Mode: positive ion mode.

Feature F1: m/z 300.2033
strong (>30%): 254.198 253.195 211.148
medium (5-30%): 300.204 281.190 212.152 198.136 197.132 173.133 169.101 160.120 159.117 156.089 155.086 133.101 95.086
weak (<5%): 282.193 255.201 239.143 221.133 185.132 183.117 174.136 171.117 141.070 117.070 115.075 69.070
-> Ion formula probably C20H27O2+. What was isolated is the M+1 isotope of that ion. Confidence 0.58. tR 355 s.

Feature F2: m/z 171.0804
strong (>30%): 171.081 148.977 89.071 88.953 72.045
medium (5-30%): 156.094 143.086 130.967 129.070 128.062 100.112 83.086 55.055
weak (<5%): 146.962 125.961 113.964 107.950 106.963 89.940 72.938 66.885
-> Ion formula probably C12H11O+. tR 365 s.

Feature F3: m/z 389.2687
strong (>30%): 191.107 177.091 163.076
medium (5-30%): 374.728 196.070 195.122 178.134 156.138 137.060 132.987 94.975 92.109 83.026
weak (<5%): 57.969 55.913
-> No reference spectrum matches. Tentative formulas, best first: C24H37O4+ 0.72. If C24H37O4+: peaks explained: 191.107 C12H15O2+, 177.091 C11H13O2+, 163.076 C10H11O2+, 137.060 C8H9O2+. tR 410 s.

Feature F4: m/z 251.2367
strong (>30%): 251.237 [C17H31O+ precursor] 169.159 [C11H21O+ (loss of C6H10)] 109.101 [C8H13+] 95.086 [C7H11+] 81.070 [C6H9+] 57.034 [C3H5O+]
medium (5-30%): 225.266 170.164 151.148 [C11H19+] 121.102 [C9H13+] 97.101 [C7H13+] 93.071 [C7H9+] 83.086 [C6H11+] 71.086 [C5H11+] 69.071 [C5H9+] 67.055 [C5H7+] 57.071 [C4H9+] 55.055 [C4H7+]
weak (<5%): 228.245 135.117 [C10H15+] 79.055 [C6H7+] 70.094 57.073
-> Likely formula C17H30O ([M+H]+, ion C17H31O+). Confidence 0.85. tR 413 s.
Ranked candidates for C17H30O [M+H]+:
  CCCCCCCCC(=O)C=CC1CCCCC1 (in silico) (0.11)
  other (0.89)

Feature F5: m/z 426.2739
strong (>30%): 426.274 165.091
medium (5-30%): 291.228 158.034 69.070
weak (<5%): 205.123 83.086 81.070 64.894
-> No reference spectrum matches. Formula: undetermined. By mass alone: 83.086 C6H11+, 81.070 C6H9+, 69.070 C5H9+. tR 485 s.

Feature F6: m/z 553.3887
strong (>30%): 313.180 [C15H30NaO3S+]
medium (5-30%): 553.386 [C30H58NaO5S+ precursor] 534.861 421.672 253.298 116.938 60.968 52.012
-> [M+Na]+ of C30H58O5S; probably CCCCCCCCCCCCOC(=O)CCSCCC(=O)OCCCCCCC(O)CCCCC or a near isomer. Likely class: Carboxylic acids and derivatives. This ion alone may not settle the call. Confidence 0.79. tR 584 s.

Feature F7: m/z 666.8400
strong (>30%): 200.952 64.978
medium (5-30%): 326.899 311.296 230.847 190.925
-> Likely inorganic or metal-containing ion. Confidence 0.80. tR 710 s.

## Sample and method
Species: Rattus norvegicus
Mass spectrometer: Q Exactive
Preparation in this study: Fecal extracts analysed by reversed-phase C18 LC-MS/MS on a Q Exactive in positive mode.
Treatment: prebiotic diet
Setting: chronic disruption of rhythms
Material: feces
Title: ONR Primary - Rat - fecal
MassIVE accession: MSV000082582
